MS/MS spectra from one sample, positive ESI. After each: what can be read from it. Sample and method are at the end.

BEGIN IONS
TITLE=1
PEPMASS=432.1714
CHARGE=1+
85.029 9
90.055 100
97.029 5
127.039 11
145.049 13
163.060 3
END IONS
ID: Fragments with one fitting formula: 90.055 C3H8NO2+, 85.029 C4H5O2+. Candidate ion formulas, none certain: C15H30NO13+ (100% of fragment height). tR 111 s.

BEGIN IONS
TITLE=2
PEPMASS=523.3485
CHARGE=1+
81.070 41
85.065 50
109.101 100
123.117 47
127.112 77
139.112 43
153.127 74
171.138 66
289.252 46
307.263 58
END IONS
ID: Fragments with one fitting formula: 123.117 C9H15+, 109.101 C8H13+, 85.065 C5H9O+. Candidate ion formulas, none certain: C27H47N4O6+ (100% of fragment height). tR 271 s.

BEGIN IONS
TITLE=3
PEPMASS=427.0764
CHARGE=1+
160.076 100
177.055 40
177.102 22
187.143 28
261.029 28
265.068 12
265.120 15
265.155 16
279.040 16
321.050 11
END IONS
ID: Unassigned. tR 116 s.

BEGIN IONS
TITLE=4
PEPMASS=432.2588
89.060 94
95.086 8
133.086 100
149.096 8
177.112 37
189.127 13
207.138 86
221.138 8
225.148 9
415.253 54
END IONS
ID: C21H38NO8+; most likely C21H34O8 as [M+NH4]+. No structure assigned. This scan alone may not settle the call. tR 235 s.

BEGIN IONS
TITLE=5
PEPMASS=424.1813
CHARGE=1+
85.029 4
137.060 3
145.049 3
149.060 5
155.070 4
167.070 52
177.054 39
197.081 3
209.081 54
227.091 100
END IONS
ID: [M+NH4]+ of C17H26O11; a weak lead is COc1cc(C(O)C(CO)OC2OC(CO)C(O)C(O)C2O)cc(OC)c1O or something close to it. tR 115 s.
Possible structures for C17H26O11 [M+NH4]+ (probability): COc1cc(C(O)C(O)CO)cc(OC)c1OC1OC(CO)C(O)C(O)C1O, p=0.15; COc1cc(C(O)C(CO)OC2OC(CO)C(O)C(O)C2O)cc(OC)c1O, p=0.13; COc1cc(C(OC2OC(CO)C(O)C(O)C2O)C(O)CO)cc(OC)c1O, p=0.12; COc1cc(C(O)C(O)COC2OC(CO)C(O)C(O)C2O)cc(OC)c1O, p=0.03; none of these, p=0.57

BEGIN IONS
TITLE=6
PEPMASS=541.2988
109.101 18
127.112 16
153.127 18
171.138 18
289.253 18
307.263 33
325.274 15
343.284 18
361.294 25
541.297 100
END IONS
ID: Fragments with one fitting formula: 109.101 C8H13+. Candidate ion formulas, none certain: C28H45O10+ (100% of fragment height). tR 271 s.

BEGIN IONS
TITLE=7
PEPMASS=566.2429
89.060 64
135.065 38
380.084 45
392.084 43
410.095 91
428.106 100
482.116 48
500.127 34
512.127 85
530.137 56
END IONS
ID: The ion is C24H40NO14+. This scan alone may not settle the call. tR 242 s.

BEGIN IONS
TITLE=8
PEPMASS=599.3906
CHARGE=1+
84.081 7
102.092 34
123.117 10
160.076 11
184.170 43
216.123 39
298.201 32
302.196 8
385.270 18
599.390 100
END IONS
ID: Fragments with one fitting formula: 123.117 C9H15+, 102.092 C5H12NO+, 84.081 C5H10N+. Often a marker: 84.081 (lysine or pipecolate immonium); isomers are possible. Candidate ion formulas, none certain: C31H55N2O9+ (100% of fragment height). tR 117 s.

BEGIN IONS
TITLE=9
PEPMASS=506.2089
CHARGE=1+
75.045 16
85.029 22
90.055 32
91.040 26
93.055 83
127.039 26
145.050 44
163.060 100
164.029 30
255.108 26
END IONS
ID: Assigned ions: 255.108 C9H19O8+, 163.060 C6H11O5+, 145.050 C6H9O4+, 93.055 C3H9O3+, 91.040 C3H7O3+, 85.029 C4H5O2+. Best ion formula, uncertain: C18H36NO15+. tR 111 s.

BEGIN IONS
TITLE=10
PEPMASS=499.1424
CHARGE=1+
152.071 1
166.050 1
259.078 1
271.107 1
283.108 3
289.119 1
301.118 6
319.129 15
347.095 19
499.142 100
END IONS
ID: The ion is C20H28NaO13+. Another ion of the same compound would help confirm this. tR 205 s.

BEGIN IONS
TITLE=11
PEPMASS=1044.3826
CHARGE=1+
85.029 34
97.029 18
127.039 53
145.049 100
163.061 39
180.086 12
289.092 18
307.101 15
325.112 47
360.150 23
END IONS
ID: Fragments with one fitting formula: 97.029 C5H5O2+, 85.029 C4H5O2+. tR 113 s.

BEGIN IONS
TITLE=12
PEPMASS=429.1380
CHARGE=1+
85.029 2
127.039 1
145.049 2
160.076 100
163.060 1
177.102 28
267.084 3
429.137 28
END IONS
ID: The ion is C17H26NaO11+. Another ion of the same compound would help confirm this. Much of the strong signal is not assigned to this ion. tR 138 s.

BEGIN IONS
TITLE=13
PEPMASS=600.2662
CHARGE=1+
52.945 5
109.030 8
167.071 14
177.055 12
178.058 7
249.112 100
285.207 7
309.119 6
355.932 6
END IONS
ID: Main product ions: 249.112 C14H17O4+, 167.071 C9H11O3+. [M+NH4]+ of C28H38O13; a weak lead is Lyoniresinol 9'-glucoside, COc1cc(C2c3c(cc(OC)c(O)c3OC)CC(CO)C2COC2OC(CO)C(O)C(O)C2O)cc(OC)c1O or something close to it. tR 267 s.
Possible structures for C28H38O13 [M+NH4]+ (probability): Lyoniresinol 9'-glucoside, COc1cc(C2c3c(cc(OC)c(O)c3OC)CC(CO)C2COC2OC(CO)C(O)C(O)C2O)cc(OC)c1O, p=0.61; 5,5'-Dimethoxylariciresinol 4-O-glucoside, COc1cc(CC2COC(c3cc(OC)c(OC4OC(CO)C(O)C(O)C4O)c(OC)c3)C2CO)cc(OC)c1O, p=0.07; COc1cc(C2c3c(cc(OC)c(OC)c3O)CC(COC3OC(CO)C(O)C(O)C3O)C2CO)cc(O)c1OC, p=0.05; COc1cc(C2c3c(cc(OC)c(OC)c3O)CC(CO)C2COC2OC(CO)C(O)C(O)C2O)cc(OC)c1O, p=0.04; COc1cc(C(OC2OC(CO)C(O)C(O)C2O)C2Cc3c(cc(OC)c(O)c3OC)CC2CO)cc(OC)c1O, p=0.03; none of these, p=0.20

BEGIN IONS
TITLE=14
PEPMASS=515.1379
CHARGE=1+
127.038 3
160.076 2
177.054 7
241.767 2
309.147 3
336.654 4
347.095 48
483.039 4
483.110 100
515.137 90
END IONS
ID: Best ion formula, uncertain: C20H28NaO14+. This scan alone may not settle the call. tR 227 s.

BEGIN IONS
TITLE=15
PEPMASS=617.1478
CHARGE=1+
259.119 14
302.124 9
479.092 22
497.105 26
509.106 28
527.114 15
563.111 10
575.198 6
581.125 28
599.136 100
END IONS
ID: Mass differences fit H2O to 599.136, 2 H2O to 581.125. Fragments: 599.136 C27H28NaO14+, 509.106 C24H22NaO11+, 497.105 C23H22NaO11+, 259.119 C12H19O6+. [M+Na]+ of C27H30O15, probably Vicenin 2, O=c1cc(-c2ccc(O)cc2)oc2c(C3OC(CO)C(O)C(O)C3O)c(O)c(C3OC(CO)C(O)C(O)C3O)c(O)c12. Likely class: Flavonoids. tR 229 s.
Possible structures for C27H30O15 [M+Na]+ (probability): Vicenin 2, O=c1cc(-c2ccc(O)cc2)oc2c(C3OC(CO)C(O)C(O)C3O)c(O)c(C3OC(CO)C(O)C(O)C3O)c(O)c12, p=0.82; O=c1c(-c2ccc(O)cc2)coc2c(C3OC(CO)C(O)C(O)C3O)c(O)c(C3OC(CO)C(O)C(O)C3O)c(O)c12, p=0.04; none of these, p=0.14

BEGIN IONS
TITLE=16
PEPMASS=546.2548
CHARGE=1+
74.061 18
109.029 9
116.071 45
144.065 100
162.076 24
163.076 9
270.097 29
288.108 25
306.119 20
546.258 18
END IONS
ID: Best ion formula, uncertain: C25H40NO12+. Another ion of the same compound would help confirm this. tR 226 s.

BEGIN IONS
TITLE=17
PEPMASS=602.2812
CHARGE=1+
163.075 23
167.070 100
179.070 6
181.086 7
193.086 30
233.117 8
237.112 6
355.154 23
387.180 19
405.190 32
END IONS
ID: Fragment formulas: 405.190 C22H29O7+, 233.117 C14H17O3+, 193.086 C11H13O3+, 181.086 C10H13O3+, 167.070 C9H11O3+, 163.075 C10H11O2+. [M+NH4]+ of C28H40O13; a weak lead is COc1cc(CC(CO)C(COC2OC(CO)C(O)C(O)C2O)Cc2cc(OC)c(O)c(OC)c2)cc(OC)c1O or something close to it. Likely class: Lignan glycosides. tR 252 s.
Possible structures for C28H40O13 [M+NH4]+ (probability): COc1cc(CC(CO)C(COC2OC(CO)C(O)C(O)C2O)Cc2cc(OC)c(O)c(OC)c2)cc(OC)c1O, p=0.23; COCC(Cc1cc(OC)c(O)c(OC)c1)C(COC1OC(CO)C(O)C(O)C1O)Cc1cc(O)c(O)c(OC)c1, p=0.04; COc1cc(CC(CO)C(CO)Cc2cc(OC)c(OC3OC(CO)C(O)C(O)C3O)c(OC)c2)cc(OC)c1O, p=0.03; none of these, p=0.70

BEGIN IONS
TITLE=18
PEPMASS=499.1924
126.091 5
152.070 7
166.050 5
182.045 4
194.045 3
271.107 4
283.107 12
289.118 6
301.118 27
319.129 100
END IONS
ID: Mass differences fit C6H12O6 to 319.129. C22H31N2O11+; most likely C22H30N2O11 as [M+H]+. No structure assigned. tR 233 s.

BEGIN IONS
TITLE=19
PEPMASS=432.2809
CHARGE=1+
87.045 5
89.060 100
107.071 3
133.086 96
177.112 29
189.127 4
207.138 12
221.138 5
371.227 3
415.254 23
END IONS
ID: Mass differences fit NH3 to 415.254. Fragment formulas: 177.112 C8H17O4+, 133.086 C6H13O3+, 89.060 C4H9O2+. [M+NH4]+ of C18H38O10, probably Nonaethylene glycol, OCCOCCOCCOCCOCCOCCOCCOCCOCCO. Likely class: Organooxygen compounds. tR 234 s.
Possible structures for C18H38O10 [M+NH4]+ (probability): Nonaethylene glycol, OCCOCCOCCOCCOCCOCCOCCOCCOCCO, p=0.87; none of these, p=0.13

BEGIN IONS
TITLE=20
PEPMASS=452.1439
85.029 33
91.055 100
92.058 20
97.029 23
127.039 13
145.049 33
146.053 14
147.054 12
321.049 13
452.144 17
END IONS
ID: Fragments with one fitting formula: 97.029 C5H5O2+, 91.055 C7H7+, 85.029 C4H5O2+. Often a marker: 91.055 (benzyl or tropylium); isomers are possible. tR 209 s.

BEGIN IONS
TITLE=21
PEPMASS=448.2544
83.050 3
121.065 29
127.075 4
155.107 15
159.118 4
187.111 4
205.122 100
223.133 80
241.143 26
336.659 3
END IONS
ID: Best ion formula, uncertain: C21H38NO9+. tR 206 s.

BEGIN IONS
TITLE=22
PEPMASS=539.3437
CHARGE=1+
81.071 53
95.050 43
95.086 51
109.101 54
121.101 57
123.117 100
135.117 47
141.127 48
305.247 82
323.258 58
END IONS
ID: Best ion formula, uncertain: C26H51O11+. Another ion of the same compound would help confirm this. tR 266 s.

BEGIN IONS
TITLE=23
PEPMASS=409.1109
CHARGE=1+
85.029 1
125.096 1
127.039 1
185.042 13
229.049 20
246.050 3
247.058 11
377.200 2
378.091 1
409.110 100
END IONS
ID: Mass differences fit C6H10O5 to 247.058. Candidate ion formulas, none certain: C23H21O5S+ (83% of fragment height). tR 219 s.

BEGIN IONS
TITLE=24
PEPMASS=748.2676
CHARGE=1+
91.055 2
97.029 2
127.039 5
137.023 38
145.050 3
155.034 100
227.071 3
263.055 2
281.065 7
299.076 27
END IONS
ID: Candidate ion formulas, none certain: C32H46NO19+ (95% of fragment height). If right, neutral C32H42O19, [M+NH4]+. tR 271 s.

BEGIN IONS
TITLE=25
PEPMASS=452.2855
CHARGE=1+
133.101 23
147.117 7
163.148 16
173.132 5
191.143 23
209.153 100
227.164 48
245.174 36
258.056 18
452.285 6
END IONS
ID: Main product ions: 245.174 C13H25O4+, 227.164 C13H23O3+, 209.153 C13H21O2+, 191.143 C13H19O+, 163.148 C12H19+, 133.101 C10H13+. C21H42NO9+; most likely C21H38O9 as [M+NH4]+. No structure assigned. tR 223 s.

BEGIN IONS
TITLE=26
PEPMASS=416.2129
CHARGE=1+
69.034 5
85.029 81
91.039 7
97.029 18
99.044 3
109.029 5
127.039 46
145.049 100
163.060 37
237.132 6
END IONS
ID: [M+NH4]+ of C16H30O11; a weak lead is CCCCOC1OC(CO)C(OC2OC(CO)C(O)C(O)C2O)C(O)C1O or something close to it. tR 161 s.
Possible structures for C16H30O11 [M+NH4]+ (probability): CCCCOC1OC(CO)C(OC2OC(CO)C(O)C(O)C2O)C(O)C1O, p=0.34; none of these, p=0.66

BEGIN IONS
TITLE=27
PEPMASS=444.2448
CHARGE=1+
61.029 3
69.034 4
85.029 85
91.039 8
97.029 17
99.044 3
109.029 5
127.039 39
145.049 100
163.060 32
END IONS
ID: [M+NH4]+ of C18H34O11; a weak lead is CCCCCCOC1OC(COC2OC(CO)C(O)C(O)C2O)C(O)C(O)C1O or something close to it. Likely class: Fatty Acyls. tR 259 s.
Possible structures for C18H34O11 [M+NH4]+ (probability): CCCCCCOC1OC(CO)C(OC2OC(CO)C(O)C(O)C2O)C(O)C1O, p=0.25; CCCCCCOC1OC(COC2OC(CO)C(O)C(O)C2O)C(O)C(O)C1O, p=0.04; none of these, p=0.71

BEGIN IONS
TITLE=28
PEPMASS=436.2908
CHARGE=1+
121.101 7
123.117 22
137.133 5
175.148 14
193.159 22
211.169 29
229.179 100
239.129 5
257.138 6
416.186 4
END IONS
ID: Best ion formula, uncertain: C21H42NO8+. This scan alone may not settle the call. tR 248 s.

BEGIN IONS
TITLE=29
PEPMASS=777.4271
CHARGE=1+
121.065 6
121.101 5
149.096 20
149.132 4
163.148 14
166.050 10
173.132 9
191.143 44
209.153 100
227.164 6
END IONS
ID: Best ion formula, uncertain: C38H65O16+. Another ion of the same compound would help confirm this. tR 249 s.

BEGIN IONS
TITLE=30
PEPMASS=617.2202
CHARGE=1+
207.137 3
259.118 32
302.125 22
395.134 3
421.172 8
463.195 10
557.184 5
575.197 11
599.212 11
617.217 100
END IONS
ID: Mass differences fit H2O to 599.212. tR 245 s.

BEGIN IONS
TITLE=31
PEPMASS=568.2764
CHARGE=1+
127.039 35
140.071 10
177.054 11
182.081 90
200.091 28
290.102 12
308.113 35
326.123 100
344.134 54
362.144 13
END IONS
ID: Fragments: 344.134 C15H22NO8+, 326.123 C15H20NO7+, 182.081 C9H12NO3+. Best ion formula, uncertain: C28H42NO11+. tR 266 s.

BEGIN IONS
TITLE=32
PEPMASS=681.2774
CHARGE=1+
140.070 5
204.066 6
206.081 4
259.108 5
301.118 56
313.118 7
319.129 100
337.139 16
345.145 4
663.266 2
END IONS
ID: Candidate ion formulas, none certain: C34H41N4O11+ (100% of fragment height). tR 250 s.

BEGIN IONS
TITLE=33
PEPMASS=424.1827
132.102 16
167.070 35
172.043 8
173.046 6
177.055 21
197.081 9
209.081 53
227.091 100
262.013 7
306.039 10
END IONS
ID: Peaks explained: 227.091 C11H15O5+, 209.081 C11H13O4+, 167.070 C9H11O3+. [M+NH4]+ of C17H26O11; a weak lead is COc1cc(C(O)C(CO)OC2OC(CO)C(O)C(O)C2O)cc(OC)c1O or something close to it. tR 138 s.
Possible structures for C17H26O11 [M+NH4]+ (probability): COc1cc(C(O)C(O)CO)cc(OC)c1OC1OC(CO)C(O)C(O)C1O, p=0.15; COc1cc(C(O)C(CO)OC2OC(CO)C(O)C(O)C2O)cc(OC)c1O, p=0.13; COc1cc(C(OC2OC(CO)C(O)C(O)C2O)C(O)CO)cc(OC)c1O, p=0.12; COc1cc(C(O)C(O)COC2OC(CO)C(O)C(O)C2O)cc(OC)c1O, p=0.03; none of these, p=0.57

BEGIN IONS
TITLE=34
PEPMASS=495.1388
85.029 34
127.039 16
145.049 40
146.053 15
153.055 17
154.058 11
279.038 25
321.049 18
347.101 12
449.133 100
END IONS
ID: Mass differences fit CH2O2 to 449.133. Fragments with one fitting formula: 85.029 C4H5O2+. tR 197 s.

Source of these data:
Organism: Chamaedorea metallica
Instrument: Orbitrap Fusion
Material: leaf
Setting: botanical garden, adult live plants
Study: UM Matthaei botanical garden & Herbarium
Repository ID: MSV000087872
